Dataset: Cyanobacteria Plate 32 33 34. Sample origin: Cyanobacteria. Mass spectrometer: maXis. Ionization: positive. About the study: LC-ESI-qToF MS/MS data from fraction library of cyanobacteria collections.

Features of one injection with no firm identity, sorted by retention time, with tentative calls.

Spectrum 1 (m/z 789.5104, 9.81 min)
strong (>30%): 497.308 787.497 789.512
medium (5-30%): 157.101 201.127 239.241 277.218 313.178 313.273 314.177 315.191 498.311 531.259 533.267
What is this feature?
Fragments with one fitting formula: 157.101 C12H13+.

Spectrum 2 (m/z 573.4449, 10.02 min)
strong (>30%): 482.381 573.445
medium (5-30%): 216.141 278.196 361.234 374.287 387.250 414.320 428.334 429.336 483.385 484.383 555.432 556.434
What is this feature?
Neutral losses: H2O to 555.432, C3H9NO2 to 482.381.

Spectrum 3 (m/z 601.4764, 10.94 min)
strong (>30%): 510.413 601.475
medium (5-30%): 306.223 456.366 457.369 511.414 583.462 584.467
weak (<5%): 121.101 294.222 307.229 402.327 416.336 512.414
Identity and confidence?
Neutral losses: C3H9NO2 to 510.413. Fragments with one fitting formula: 121.101 C9H13+.

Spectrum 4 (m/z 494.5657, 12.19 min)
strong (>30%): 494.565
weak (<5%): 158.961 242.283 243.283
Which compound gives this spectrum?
Tentative composition C34H72N+.
